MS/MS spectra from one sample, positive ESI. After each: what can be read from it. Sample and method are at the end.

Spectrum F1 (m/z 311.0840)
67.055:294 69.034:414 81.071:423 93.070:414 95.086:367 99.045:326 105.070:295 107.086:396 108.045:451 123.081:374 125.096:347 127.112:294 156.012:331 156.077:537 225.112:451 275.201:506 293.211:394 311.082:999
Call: Likely Sulfadimethoxine, COc1cc(NS(=O)(=O)c2ccc(N)cc2)nc(OC)n1 or a close isomer (C12H14N4O4S, [M+H]+). Class: Benzene and substituted derivatives. This scan alone may not settle the call. Estimated probability 0.86. Eluted at 4.0 min.
Peak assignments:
  67.055 = C5H7+
  69.034 = C4H5O+
  81.071 = C6H9+
  93.070 = C7H9+
  95.086 = C7H11+
  99.045 = C5H7O2+
  105.070 = C8H9+
  107.086 = C8H11+
  108.045 = C6H6NO+
  123.081 = C8H11O+
  125.096 = C8H13O+
  156.012 = C6H6NO2S+
  156.077 = C6H10N3O2+
  225.112 = C10H15N3O3+•
  311.082 = C12H15N4O4S+ (precursor)
Possible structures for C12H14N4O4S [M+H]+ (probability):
  Sulfadimethoxine, COc1cc(NS(=O)(=O)c2ccc(N)cc2)nc(OC)n1 (0.39)
  Sulfadoxine, COc1ncnc(NS(=O)(=O)c2ccc(N)cc2)c1OC (0.08)
  sulphamoprine, COc1cc(OC)nc(NS(=O)(=O)c2ccc(N)cc2)n1 (0.06)
  something else (0.47)

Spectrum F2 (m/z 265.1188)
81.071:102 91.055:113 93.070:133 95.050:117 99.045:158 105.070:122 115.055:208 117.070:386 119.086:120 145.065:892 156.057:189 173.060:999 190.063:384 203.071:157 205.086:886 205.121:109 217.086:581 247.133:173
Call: Ion formula probably C13H17N2O4+. Estimated probability 0.60. Eluted at 4.0 min.
Peak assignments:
  81.071 = C6H9+
  91.055 = C7H7+
  93.070 = C7H9+
  95.050 = C6H7O+
  99.045 = C5H7O2+
  105.070 = C8H9+
  115.055 = C9H7+
  117.070 = C9H9+
  119.086 = C9H11+
  145.065 = C10H9O+
  156.057 = C11H8O+•
  173.060 = C11H9O2+ (C2H8N2O2 lost)
  190.063 = C11H10O3+•
  203.071 = C12H11O3+ (CH6N2O lost)
  205.086 = C12H13O3+ (CH4N2O lost)

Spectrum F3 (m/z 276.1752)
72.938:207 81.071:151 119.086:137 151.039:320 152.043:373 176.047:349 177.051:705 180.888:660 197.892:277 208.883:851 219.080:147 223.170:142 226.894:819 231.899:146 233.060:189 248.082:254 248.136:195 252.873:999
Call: Ion formula probably C20H22N+. This scan alone may not settle the call. Much of the strong signal is not assigned to this ion. Eluted at 4.0 min.

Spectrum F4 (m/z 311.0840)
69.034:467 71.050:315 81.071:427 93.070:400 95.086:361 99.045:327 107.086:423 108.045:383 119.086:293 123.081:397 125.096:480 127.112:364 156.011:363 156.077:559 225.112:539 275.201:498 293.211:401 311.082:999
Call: Likely Sulfadimethoxine, COc1cc(NS(=O)(=O)c2ccc(N)cc2)nc(OC)n1 or a close isomer (C12H14N4O4S, [M+H]+). Class: Benzene and substituted derivatives. This scan alone may not settle the call. Estimated probability 0.86. Eluted at 4.1 min.
Peak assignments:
  69.034 = C4H5O+
  71.050 = C4H7O+
  81.071 = C6H9+
  93.070 = C7H9+
  95.086 = C7H11+
  99.045 = C5H7O2+
  107.086 = C8H11+
  108.045 = C6H6NO+
  119.086 = C9H11+
  123.081 = C8H11O+
  125.096 = C8H13O+
  156.011 = C6H6NO2S+
  156.077 = C6H10N3O2+
  225.112 = C10H15N3O3+•
  311.082 = C12H15N4O4S+ (precursor)
Possible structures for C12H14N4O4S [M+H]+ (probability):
  Sulfadimethoxine, COc1cc(NS(=O)(=O)c2ccc(N)cc2)nc(OC)n1 (0.35)
  Sulfadoxine, COc1ncnc(NS(=O)(=O)c2ccc(N)cc2)c1OC (0.07)
  sulphamoprine, COc1cc(OC)nc(NS(=O)(=O)c2ccc(N)cc2)n1 (0.05)
  something else (0.53)

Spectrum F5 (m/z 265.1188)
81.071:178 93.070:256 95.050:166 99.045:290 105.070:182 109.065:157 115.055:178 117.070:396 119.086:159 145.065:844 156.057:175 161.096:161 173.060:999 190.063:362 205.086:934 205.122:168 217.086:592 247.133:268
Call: Ion formula probably C13H17N2O4+. Estimated probability 0.60. Eluted at 4.1 min.
Peak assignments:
  81.071 = C6H9+
  93.070 = C7H9+
  95.050 = C6H7O+
  99.045 = C5H7O2+
  105.070 = C8H9+
  109.065 = C7H9O+
  115.055 = C9H7+
  117.070 = C9H9+
  119.086 = C9H11+
  145.065 = C10H9O+
  156.057 = C11H8O+•
  161.096 = C11H13O+
  173.060 = C11H9O2+ (C2H8N2O2 lost)
  190.063 = C11H10O3+•
  205.086 = C12H13O3+ (CH4N2O lost)

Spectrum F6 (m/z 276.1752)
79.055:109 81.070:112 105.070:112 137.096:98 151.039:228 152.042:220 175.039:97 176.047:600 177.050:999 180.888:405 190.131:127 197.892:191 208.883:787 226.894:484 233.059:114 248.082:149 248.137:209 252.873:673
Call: Ion formula probably C20H22N+. This scan alone may not settle the call. Much of the strong signal is not assigned to this ion. Eluted at 4.1 min.

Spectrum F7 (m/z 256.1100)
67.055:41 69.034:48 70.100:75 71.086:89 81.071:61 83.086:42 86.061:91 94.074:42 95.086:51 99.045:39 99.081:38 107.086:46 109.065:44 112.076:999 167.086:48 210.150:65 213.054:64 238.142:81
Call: Ion formula probably C13H19ClNO2+. The call may need more than this one scan. Estimated probability 0.54. Eluted at 4.1 min.
Peak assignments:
  67.055 = C5H7+
  69.034 = C4H5O+
  71.086 = C5H11+
  81.071 = C6H9+
  83.086 = C6H11+
  86.061 = C4H8NO+
  95.086 = C7H11+
  107.086 = C8H11+
  109.065 = C7H9O+
  112.076 = C6H10NO+
Possible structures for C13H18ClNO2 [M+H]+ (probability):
  Radafaxine, CC1NC(C)(C)COC1(O)c1cccc(Cl)c1 (0.12)
  hydroxybupropion, CC(NC(C)(C)CO)C(=O)c1cccc(Cl)c1 (0.03)
  something else (0.85)

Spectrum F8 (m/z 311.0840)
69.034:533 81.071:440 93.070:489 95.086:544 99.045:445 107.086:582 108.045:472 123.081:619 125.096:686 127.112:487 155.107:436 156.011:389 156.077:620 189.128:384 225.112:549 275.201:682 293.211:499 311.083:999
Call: Likely Sulfadimethoxine, COc1cc(NS(=O)(=O)c2ccc(N)cc2)nc(OC)n1 or a close isomer (C12H14N4O4S, [M+H]+). This scan alone may not settle the call. Estimated probability 0.87. Eluted at 4.1 min.
Peak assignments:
  69.034 = C4H5O+
  81.071 = C6H9+
  93.070 = C7H9+
  95.086 = C7H11+
  99.045 = C5H7O2+
  107.086 = C8H11+
  108.045 = C6H6NO+
  123.081 = C8H11O+
  125.096 = C8H13O+
  155.107 = C9H15O2+
  156.011 = C6H6NO2S+
  156.077 = C6H10N3O2+
  189.128 = C11H15N3+•
  225.112 = C10H15N3O3+•
  311.083 = C12H15N4O4S+ (precursor)
Possible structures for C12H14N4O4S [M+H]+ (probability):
  Sulfadimethoxine, COc1cc(NS(=O)(=O)c2ccc(N)cc2)nc(OC)n1 (0.39)
  Sulfadoxine, COc1ncnc(NS(=O)(=O)c2ccc(N)cc2)c1OC (0.08)
  sulphamoprine, COc1cc(OC)nc(NS(=O)(=O)c2ccc(N)cc2)n1 (0.06)
  something else (0.47)

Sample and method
Source given for the study: chemicals
MS platform: Q Exactive Plus
Setting: Bench surface
Dose: 10 uM
Time: 10080 min
Material: phenylacetyl L-glutamine
Project: Swabbing Project Massive Documents data
MassIVE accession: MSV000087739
